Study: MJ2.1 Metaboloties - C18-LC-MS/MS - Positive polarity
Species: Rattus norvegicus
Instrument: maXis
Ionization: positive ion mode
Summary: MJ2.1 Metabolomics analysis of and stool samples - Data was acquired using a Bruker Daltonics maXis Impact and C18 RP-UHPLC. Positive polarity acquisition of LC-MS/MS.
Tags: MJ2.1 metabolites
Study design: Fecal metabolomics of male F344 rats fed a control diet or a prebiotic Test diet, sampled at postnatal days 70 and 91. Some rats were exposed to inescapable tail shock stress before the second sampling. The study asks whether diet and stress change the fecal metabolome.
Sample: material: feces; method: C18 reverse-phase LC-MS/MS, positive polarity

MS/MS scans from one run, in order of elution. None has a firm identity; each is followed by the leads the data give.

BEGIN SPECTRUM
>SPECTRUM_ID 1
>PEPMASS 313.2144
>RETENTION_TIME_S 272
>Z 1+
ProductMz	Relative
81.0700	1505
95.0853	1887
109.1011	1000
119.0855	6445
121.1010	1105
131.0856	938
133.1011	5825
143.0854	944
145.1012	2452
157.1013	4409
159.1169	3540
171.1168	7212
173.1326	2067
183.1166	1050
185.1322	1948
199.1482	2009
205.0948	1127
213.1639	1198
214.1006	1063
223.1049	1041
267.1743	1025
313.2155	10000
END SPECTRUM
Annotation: Ion formula probably C21H29O2+.
Peak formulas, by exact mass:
313.2155 precursor
267.1743 C19H23O+ loss of C2H6O
213.1639 C16H21+
199.1482 C15H19+
185.1322 C14H17+
183.1166 C14H15+
173.1326 C13H17+
171.1168 C13H15+
159.1169 C12H15+
157.1013 C12H13+
145.1012 C11H13+
143.0854 C11H11+
133.1011 C10H13+
131.0856 C10H11+
121.1010 C9H13+
119.0855 C9H11+
109.1011 C8H13+
95.0853 C7H11+
81.0700 C6H9+

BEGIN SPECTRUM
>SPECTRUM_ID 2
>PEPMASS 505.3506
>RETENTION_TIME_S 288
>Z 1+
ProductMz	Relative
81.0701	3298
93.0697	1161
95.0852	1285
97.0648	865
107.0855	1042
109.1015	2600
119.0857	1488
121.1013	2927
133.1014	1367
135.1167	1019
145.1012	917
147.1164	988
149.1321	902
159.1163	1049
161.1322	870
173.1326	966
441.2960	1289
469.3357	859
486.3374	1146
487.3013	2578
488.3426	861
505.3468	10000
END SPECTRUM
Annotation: Low-mass fragments fit 173.1326 C13H17+, 161.1322 C12H17+, 159.1163 C12H15+, 149.1321 C11H17+, 147.1164 C11H15+, 145.1012 C11H13+, 135.1167 C10H15+, 133.1014 C10H13+, 121.1013 C9H13+, 119.0857 C9H11+, 109.1015 C8H13+, 107.0855 C8H11+, 97.0648 C6H9O+, 95.0852 C7H11+, 93.0697 C7H9+, 81.0701 C6H9+. Tentative formulas, best first: C30H49O6+ (score 0.28, explains 80%); C28H50NaO6+ (score 0.11, explains 85%).

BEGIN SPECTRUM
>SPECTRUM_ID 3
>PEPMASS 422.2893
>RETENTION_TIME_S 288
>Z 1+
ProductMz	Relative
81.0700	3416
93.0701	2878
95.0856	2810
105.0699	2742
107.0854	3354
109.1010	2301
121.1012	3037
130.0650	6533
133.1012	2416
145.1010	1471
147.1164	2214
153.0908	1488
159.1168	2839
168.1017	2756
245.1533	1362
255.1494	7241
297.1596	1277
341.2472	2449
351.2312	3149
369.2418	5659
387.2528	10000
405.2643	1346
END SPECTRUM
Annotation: Ion formula C24H40NO5+; adduct and structure open. This scan alone may not settle the call.
Peak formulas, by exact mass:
405.2643 C24H37O5+ loss of NH3
387.2528 C24H35O4+ loss of H2O + NH3
369.2418 C24H33O3+ loss of 2 H2O + NH3
351.2312 C24H31O2+ loss of H9NO3
341.2472 C23H33O2+ loss of CH7NO3
245.1533 C16H21O2+
168.1017 C9H14NO2+
159.1168 C12H15+
153.0908 C9H13O2+
147.1164 C11H15+
145.1010 C11H13+
133.1012 C10H13+
121.1012 C9H13+
109.1010 C8H13+
107.0854 C8H11+
105.0699 C8H9+
95.0856 C7H11+
93.0701 C7H9+
81.0700 C6H9+

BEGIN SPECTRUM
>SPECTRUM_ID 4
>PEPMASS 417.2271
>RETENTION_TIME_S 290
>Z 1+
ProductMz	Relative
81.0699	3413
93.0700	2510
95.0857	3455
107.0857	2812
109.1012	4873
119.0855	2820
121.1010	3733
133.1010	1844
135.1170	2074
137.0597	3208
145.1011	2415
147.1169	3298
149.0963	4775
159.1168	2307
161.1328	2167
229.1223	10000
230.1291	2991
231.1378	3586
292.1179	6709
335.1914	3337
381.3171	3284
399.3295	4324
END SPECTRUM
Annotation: C24H33O6+; most likely C24H32O6 as [M+H]+. No structure assigned.
Peak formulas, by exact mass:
231.1378 C15H19O2+
230.1291 C15H18O2+•
229.1223 C15H17O2+
161.1328 C12H17+
159.1168 C12H15+
149.0963 C10H13O+
147.1169 C11H15+
145.1011 C11H13+
137.0597 C8H9O2+
135.1170 C10H15+
133.1010 C10H13+
121.1010 C9H13+
119.0855 C9H11+
109.1012 C8H13+
107.0857 C8H11+
95.0857 C7H11+
93.0700 C7H9+
81.0699 C6H9+

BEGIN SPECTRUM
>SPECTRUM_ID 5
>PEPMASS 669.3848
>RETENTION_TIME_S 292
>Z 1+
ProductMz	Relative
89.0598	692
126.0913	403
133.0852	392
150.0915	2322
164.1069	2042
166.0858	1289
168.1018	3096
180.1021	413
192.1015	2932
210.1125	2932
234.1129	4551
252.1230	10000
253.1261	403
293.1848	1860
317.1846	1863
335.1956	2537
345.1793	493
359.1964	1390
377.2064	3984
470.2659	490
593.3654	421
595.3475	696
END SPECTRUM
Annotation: Low-mass fragments fit 164.1069 C10H14NO+, 150.0915 C9H12NO+, 89.0598 C4H9O2+.

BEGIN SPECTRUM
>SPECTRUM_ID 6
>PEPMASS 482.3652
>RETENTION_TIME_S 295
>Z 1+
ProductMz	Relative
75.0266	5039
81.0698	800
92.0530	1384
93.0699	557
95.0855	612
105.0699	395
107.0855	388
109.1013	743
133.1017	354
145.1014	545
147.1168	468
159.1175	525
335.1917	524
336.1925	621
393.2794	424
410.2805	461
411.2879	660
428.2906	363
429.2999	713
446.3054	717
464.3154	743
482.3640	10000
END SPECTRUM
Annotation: Low-mass fragments fit 159.1175 C12H15+, 147.1168 C11H15+, 145.1014 C11H13+, 133.1017 C10H13+, 109.1013 C8H13+, 107.0855 C8H11+, 105.0699 C8H9+, 95.0855 C7H11+, 93.0699 C7H9+, 81.0698 C6H9+. Tentative formulas, best first: C28H52NO3S+ (score 0.24, explains 60%).

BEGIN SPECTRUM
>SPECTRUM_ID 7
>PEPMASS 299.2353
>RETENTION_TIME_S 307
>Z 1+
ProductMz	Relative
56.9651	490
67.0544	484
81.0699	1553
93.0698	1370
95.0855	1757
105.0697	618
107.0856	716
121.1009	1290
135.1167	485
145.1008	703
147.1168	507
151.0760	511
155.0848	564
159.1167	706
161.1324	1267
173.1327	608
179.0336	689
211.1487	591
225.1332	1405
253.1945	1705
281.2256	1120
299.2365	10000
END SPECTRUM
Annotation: Ion formula probably C21H31O+.
Peak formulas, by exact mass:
299.2365 precursor
281.2256 C21H29+ loss of H2O
253.1945 C19H25+ loss of C2H6O
211.1487 C16H19+ loss of C5H12O
173.1327 C13H17+
161.1324 C12H17+
159.1167 C12H15+
155.0848 C12H11+
147.1168 C11H15+
145.1008 C11H13+
135.1167 C10H15+
121.1009 C9H13+
107.0856 C8H11+
105.0697 C8H9+
95.0855 C7H11+
93.0698 C7H9+
81.0699 C6H9+
67.0544 C5H7+

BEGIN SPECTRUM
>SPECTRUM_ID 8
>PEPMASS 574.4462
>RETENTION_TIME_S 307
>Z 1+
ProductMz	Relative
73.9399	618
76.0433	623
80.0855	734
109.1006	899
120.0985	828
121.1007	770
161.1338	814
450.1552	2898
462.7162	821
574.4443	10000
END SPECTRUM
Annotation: Low-mass fragments fit 121.1007 C9H13+, 109.1006 C8H13+.

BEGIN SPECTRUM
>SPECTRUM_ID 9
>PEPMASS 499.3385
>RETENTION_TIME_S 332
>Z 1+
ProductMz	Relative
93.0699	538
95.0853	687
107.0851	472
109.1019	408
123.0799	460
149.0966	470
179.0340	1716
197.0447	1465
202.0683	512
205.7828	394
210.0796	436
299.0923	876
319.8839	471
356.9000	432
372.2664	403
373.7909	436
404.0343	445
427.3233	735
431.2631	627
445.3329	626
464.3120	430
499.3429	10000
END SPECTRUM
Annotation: Low-mass fragments fit 149.0966 C10H13O+, 109.1019 C8H13+, 107.0851 C8H11+, 95.0853 C7H11+, 93.0699 C7H9+.

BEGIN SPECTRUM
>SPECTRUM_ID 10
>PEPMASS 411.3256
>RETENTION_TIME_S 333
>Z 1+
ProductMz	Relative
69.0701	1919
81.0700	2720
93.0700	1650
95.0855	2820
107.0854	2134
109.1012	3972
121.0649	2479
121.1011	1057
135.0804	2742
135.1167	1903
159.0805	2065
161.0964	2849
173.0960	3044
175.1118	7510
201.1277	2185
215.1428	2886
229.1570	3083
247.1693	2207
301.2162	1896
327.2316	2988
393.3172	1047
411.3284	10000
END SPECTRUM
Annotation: Low-mass fragments fit 135.1167 C10H15+, 135.0804 C9H11O+, 121.1011 C9H13+, 121.0649 C8H9O+, 109.1012 C8H13+, 107.0854 C8H11+, 95.0855 C7H11+, 93.0700 C7H9+, 81.0700 C6H9+, 69.0701 C5H9+.

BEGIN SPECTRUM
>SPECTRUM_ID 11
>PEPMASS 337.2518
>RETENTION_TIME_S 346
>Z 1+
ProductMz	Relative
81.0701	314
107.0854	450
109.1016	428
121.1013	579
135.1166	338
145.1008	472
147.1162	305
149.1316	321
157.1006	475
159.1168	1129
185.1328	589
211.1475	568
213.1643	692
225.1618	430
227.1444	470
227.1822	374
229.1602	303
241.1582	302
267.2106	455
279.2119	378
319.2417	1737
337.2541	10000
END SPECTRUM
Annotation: Ion formula probably C24H33O+.
Peak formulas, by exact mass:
337.2541 precursor
319.2417 C24H31+ loss of H2O
279.2119 C21H27+ loss of C3H6O
267.2106 C20H27+ loss of C4H6O
241.1582 C17H21O+ loss of C7H12
213.1643 C16H21+
211.1475 C16H19+
185.1328 C14H17+
159.1168 C12H15+
157.1006 C12H13+
149.1316 C11H17+
147.1162 C11H15+
145.1008 C11H13+
135.1166 C10H15+
121.1013 C9H13+
109.1016 C8H13+
107.0854 C8H11+
81.0701 C6H9+

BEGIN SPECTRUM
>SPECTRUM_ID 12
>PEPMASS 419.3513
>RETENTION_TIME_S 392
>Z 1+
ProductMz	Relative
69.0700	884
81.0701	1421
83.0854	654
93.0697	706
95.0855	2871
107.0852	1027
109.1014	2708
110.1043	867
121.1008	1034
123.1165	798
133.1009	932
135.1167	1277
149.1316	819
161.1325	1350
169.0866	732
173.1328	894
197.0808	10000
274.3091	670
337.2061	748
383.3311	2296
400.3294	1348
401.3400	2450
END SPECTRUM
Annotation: C27H47O3+; most likely C27H46O3 as [M+H]+. No structure assigned.
Peak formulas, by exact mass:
401.3400 C27H45O2+ loss of H2O
383.3311 C27H43O+ loss of 2 H2O
173.1328 C13H17+
169.0866 C9H13O3+
161.1325 C12H17+
149.1316 C11H17+
135.1167 C10H15+
133.1009 C10H13+
123.1165 C9H15+
121.1008 C9H13+
109.1014 C8H13+
107.0852 C8H11+
95.0855 C7H11+
93.0697 C7H9+
83.0854 C6H11+
81.0701 C6H9+
69.0700 C5H9+
Ranked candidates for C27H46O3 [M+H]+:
cholest-5-ene-3beta,7alpha,26-triol, CC(CO)CCCC(C)C1CCC2C3C(O)C=C4CC(O)CCC4(C)C3CCC12C 0.23
24S,25-dihydroxycholesterol, CC(CCC(O)C(C)(C)O)C1CCC2C3CC=C4CC(O)CCC4(C)C3CCC12C 0.13
20,22-dihydroxycholesterol, CC(C)CCC(O)C(C)(O)C1CCC2C3CC=C4CC(O)CCC4(C)C3CCC21C 0.11
CC(CCCC(C)(C)O)C1CCC2C(=CC=C3CC(O)C(C)C(O)C3)CCCC21C 0.04
Secosterol-B, CC(C)CCCC(C)C1CCC2C3C(CCC12C)C1(C)CCC(O)CC1(O)C3C=O 0.03
something else 0.46

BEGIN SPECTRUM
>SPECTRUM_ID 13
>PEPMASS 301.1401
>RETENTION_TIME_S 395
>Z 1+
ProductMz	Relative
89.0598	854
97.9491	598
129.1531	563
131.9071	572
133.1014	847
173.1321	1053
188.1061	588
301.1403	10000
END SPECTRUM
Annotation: [M+Na]+ of C16H22O4; a weak lead is Dibutyl phthalate, CCCCOC(=O)c1ccccc1C(=O)OCCCC or something close to it. Class: Benzene and substituted derivatives. Another ion of the same compound would help confirm this.
Peak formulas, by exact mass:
301.1403 precursor
173.1321 C13H17+
133.1014 C10H13+

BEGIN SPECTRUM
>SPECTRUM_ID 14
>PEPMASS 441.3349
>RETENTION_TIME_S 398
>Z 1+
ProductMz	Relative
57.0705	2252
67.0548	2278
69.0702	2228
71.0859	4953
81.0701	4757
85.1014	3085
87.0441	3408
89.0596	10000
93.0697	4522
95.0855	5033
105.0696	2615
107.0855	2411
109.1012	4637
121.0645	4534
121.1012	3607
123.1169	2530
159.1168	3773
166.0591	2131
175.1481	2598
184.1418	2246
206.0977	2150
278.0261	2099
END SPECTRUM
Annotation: Ion formula probably C27H46NaO3+. Another ion of the same compound would help confirm this.
Peak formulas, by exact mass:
175.1481 C13H19+
159.1168 C12H15+
123.1169 C9H15+
121.1012 C9H13+
121.0645 C8H9O+
109.1012 C8H13+
107.0855 C8H11+
105.0696 C8H9+
95.0855 C7H11+
93.0697 C7H9+
87.0441 C4H7O2+
85.1014 C6H13+
81.0701 C6H9+
71.0859 C5H11+
69.0702 C5H9+
67.0548 C5H7+
57.0705 C4H9+

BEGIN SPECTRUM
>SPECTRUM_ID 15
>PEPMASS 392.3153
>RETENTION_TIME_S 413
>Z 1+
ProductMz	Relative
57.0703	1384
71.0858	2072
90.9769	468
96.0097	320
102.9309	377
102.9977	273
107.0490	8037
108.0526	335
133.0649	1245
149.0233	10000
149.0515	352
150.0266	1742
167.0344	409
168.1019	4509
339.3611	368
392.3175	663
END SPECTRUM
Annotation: Low-mass fragments fit 107.0490 C7H7O+, 71.0858 C5H11+, 57.0703 C4H9+.

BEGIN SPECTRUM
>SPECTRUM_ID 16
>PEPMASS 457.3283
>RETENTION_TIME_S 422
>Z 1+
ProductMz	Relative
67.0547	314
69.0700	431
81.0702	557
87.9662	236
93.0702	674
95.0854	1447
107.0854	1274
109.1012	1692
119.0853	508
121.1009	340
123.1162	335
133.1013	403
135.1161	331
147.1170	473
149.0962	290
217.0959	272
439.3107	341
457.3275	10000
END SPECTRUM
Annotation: Low-mass fragments fit 149.0962 C10H13O+, 147.1170 C11H15+, 135.1161 C10H15+, 133.1013 C10H13+, 123.1162 C9H15+, 121.1009 C9H13+, 119.0853 C9H11+, 109.1012 C8H13+, 107.0854 C8H11+, 95.0854 C7H11+, 93.0702 C7H9+, 81.0702 C6H9+, 69.0700 C5H9+, 67.0547 C5H7+. Tentative formulas, best first: C27H46NaO4+ (score 0.10, explains 87%).

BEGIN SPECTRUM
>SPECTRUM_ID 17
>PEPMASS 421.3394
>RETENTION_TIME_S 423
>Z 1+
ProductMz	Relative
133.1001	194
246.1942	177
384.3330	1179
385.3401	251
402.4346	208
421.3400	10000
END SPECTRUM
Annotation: C23H46N2NaO3+; most likely C23H46N2O3 as [M+Na]+. No structure assigned. Another ion of the same compound would help confirm this.

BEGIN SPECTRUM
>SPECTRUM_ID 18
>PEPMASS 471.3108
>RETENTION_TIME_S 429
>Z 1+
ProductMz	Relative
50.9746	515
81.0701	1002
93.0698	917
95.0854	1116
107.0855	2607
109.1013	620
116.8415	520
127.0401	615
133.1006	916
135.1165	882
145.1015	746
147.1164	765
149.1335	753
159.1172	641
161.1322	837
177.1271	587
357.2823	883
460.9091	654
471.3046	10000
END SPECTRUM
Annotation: Low-mass fragments fit 161.1322 C12H17+, 159.1172 C12H15+, 147.1164 C11H15+, 145.1015 C11H13+, 135.1165 C10H15+, 133.1006 C10H13+, 109.1013 C8H13+, 107.0855 C8H11+, 95.0854 C7H11+, 93.0698 C7H9+, 81.0701 C6H9+.

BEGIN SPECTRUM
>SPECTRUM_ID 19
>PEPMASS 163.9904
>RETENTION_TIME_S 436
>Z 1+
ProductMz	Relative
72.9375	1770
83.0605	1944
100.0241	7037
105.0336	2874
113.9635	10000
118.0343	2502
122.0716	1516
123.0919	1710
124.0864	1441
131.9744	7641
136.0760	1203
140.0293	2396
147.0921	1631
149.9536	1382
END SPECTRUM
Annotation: Likely inorganic or metal-containing ion.

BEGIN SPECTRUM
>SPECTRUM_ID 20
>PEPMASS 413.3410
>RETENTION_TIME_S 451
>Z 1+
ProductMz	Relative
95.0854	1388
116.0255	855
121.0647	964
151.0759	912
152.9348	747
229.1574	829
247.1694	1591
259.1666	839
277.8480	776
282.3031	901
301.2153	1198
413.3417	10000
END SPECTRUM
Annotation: Ion formula probably C28H45O2+.
Peak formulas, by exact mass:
413.3417 precursor
301.2153 C20H29O2+
247.1694 C16H23O2+
151.0759 C9H11O2+
121.0647 C8H9O+
95.0854 C7H11+
Ranked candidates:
COC1=CC2=CC(=O)C3C(CCC4(C)C(C(C)CCCC(C)C)CCC34)C2(C)CC1 as [M+H]+ 0.07
CCCCCCC1CCC(c2ccc(OC(=O)C3CCC(CCC)CC3)cc2)CC1 as [M+H]+ 0.04
Cc1ccc(O)cc1CCC1(O)C(O)CCC2(C)C(C(C)CCC(C)C(C)C)CCC21 as [M+H-H2O]+ 0.03
something else 0.86

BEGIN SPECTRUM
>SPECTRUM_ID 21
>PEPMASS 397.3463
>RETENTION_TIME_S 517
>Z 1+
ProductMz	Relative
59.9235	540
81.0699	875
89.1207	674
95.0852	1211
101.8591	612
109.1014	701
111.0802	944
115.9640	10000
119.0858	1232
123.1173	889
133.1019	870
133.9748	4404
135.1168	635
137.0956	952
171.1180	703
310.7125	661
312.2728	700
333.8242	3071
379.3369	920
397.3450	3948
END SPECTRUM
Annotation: Ion formula C28H45O+; adduct and structure open. Another ion of the same compound would help confirm this. Much of the strong signal is not assigned to this ion.
